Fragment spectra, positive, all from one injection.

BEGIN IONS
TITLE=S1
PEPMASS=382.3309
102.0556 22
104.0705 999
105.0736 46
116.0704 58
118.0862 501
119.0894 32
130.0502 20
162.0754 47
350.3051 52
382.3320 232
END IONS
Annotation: Tentatively the lipid FA 20:1 amide of alanine (C23H43NO3, [M+H]+). Retention 965 s.
Peaks:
382.3320: C23H44NO3+ (precursor)
350.3051: C22H40NO2+ loss of CH4O
118.0862: C5H12NO2+
116.0704: C5H10NO2+
104.0705: C4H10NO2+

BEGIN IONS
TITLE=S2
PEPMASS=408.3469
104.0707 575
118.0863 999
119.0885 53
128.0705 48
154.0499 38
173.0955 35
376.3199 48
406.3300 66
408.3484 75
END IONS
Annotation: C25H46NO3+; most likely C25H45NO3 as [M+H]+. No structure assigned. Likely class: Carboxylic acids and derivatives. Retention 990 s.
Peaks:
408.3484: C25H46NO3+ (precursor)
376.3199: C24H42NO2+ loss of CH4O
128.0705: C6H10NO2+
118.0863: C5H12NO2+
104.0707: C4H10NO2+

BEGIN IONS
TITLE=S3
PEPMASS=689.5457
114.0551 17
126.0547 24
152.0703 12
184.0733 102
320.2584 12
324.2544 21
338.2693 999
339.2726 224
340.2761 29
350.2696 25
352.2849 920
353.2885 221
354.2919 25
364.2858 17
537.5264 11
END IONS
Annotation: Best ion formula, uncertain: C39H78O7P+. This ion alone may not settle the call. Some main peaks are unassigned, so the spectrum may be mixed. Retention 984 s.

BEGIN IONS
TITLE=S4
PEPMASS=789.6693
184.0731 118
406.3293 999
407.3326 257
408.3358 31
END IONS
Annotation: Best ion formula, uncertain: C46H90N2NaO6+. Retention 1027 s.

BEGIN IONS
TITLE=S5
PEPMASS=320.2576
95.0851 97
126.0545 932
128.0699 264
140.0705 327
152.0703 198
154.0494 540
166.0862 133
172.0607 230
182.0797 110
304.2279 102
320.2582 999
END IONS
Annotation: Best ion formula, uncertain: C20H34NO2+. This ion alone may not settle the call. Retention 972 s.
Peaks:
320.2582: C20H34NO2+ (precursor)
304.2279: C19H30NO2+ loss of CH4
166.0862: C9H12NO2+
152.0703: C8H10NO2+
140.0705: C7H10NO2+
128.0699: C6H10NO2+
126.0545: C6H8NO2+
95.0851: C7H11+

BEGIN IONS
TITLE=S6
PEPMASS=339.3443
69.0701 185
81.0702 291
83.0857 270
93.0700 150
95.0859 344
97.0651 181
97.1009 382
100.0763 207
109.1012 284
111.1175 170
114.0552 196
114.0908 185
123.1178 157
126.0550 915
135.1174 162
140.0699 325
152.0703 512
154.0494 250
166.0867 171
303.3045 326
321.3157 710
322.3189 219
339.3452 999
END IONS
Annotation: Composition C22H44NO+; not identified further. The selected precursor is its M+1 isotope peak. Retention 1008 s.

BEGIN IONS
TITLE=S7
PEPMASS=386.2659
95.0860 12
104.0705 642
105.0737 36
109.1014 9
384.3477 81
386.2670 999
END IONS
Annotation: Best ion formula, uncertain: C22H37NNaO3+. This ion alone may not settle the call. Retention 977 s.
Peaks:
386.2670: C22H37NNaO3+ (precursor)
104.0705: C4H10NO2+

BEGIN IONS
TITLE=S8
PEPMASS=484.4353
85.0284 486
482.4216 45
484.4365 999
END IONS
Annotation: Composition C29H58NO4+; not identified further. Likely class: Fatty Acyls. This scan alone may not settle the call. Retention 1015 s.
Peaks:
484.4365: C29H58NO4+ (precursor)
85.0284: C4H5O2+

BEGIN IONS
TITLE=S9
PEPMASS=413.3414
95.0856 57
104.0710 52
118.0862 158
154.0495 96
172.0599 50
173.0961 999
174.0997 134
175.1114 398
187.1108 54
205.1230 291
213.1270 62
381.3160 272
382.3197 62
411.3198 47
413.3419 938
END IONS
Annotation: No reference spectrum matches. No confident formula. Mass differences fit CH4O to 381.3160. Fragments with one fitting formula: 118.0862 C5H12NO2+, 104.0710 C4H10NO2+, 95.0856 C7H11+. Retention 1030 s.

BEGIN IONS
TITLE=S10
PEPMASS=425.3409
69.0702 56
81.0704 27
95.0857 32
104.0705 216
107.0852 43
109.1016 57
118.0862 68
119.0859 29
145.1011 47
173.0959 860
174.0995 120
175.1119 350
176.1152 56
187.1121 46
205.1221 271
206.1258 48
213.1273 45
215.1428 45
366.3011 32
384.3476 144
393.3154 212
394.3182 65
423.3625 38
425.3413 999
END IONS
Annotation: Best ion formula, uncertain: C29H45O2+. Retention 1030 s.
Peaks:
425.3413: C29H45O2+ (precursor)
393.3154: C28H41O+ loss of CH4O
215.1428: C15H19O+
213.1273: C15H17O+
205.1221: C13H17O2+
187.1121: C13H15O+
175.1119: C12H15O+
173.0959: C12H13O+
145.1011: C11H13+
109.1016: C8H13+
107.0852: C8H11+
69.0702: C5H9+

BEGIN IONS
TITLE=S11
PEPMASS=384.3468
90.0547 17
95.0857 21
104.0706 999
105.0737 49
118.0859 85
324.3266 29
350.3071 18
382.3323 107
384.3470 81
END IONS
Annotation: Likely N-Stearoyl valine, CCCCCCCCCCCCCCCCCC(=O)NC(C(=O)O)C(C)C or a close isomer (C23H45NO3, [M+H]+). Likely class: Carboxylic acids and derivatives. Retention 984 s.
Peaks:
384.3470: C23H46NO3+ (precursor)
118.0859: C5H12NO2+
104.0706: C4H10NO2+

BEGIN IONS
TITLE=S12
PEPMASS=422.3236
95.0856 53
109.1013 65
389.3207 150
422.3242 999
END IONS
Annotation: Composition C23H45NNaO4+; not identified further. This ion alone may not settle the call. Retention 993 s.

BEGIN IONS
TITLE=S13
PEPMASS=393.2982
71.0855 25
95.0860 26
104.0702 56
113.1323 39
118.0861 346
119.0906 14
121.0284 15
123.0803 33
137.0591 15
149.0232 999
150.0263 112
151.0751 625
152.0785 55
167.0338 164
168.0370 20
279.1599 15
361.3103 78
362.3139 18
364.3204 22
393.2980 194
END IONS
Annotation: Best ion formula, uncertain: C22H42NaO4+. This scan alone may not settle the call. Retention 1017 s.

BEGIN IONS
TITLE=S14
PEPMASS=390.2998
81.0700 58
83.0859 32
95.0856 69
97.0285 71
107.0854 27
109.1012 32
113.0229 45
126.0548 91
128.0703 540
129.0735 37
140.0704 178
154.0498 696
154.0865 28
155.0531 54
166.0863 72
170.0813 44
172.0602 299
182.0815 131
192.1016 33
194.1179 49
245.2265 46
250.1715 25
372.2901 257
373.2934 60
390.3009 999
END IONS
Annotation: C24H40NO3+; most likely C24H39NO3 as [M+H]+. No structure assigned. Retention 994 s.
Peaks:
390.3009: C24H40NO3+ (precursor)
372.2901: C24H38NO2+ loss of H2O
245.2265: C18H29+
194.1179: C11H16NO2+
192.1016: C11H14NO2+
182.0815: C9H12NO3+
170.0813: C8H12NO3+
166.0863: C9H12NO2+
154.0865: C8H12NO2+
154.0498: C7H8NO3+
140.0704: C7H10NO2+
128.0703: C6H10NO2+
126.0548: C6H8NO2+
113.0229: C5H5O3+
109.1012: C8H13+
97.0285: C5H5O2+
95.0856: C7H11+
83.0859: C6H11+
81.0700: C6H9+

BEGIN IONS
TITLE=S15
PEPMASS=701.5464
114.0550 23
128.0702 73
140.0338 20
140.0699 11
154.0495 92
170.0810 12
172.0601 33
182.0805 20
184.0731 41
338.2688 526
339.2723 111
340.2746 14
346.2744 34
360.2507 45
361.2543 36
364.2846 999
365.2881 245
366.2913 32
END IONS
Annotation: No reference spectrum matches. Formula candidates: C42H73N2O6+ 0.17. Retention 976 s.

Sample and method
Organism or sample type: Melophlus (sponge)
Study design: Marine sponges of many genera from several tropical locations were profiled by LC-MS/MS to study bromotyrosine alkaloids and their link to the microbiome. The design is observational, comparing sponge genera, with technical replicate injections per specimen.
Setting: Guam
Extract: dichloromethane-methanol (1:1)
Material: frozen sponge tissue
Method: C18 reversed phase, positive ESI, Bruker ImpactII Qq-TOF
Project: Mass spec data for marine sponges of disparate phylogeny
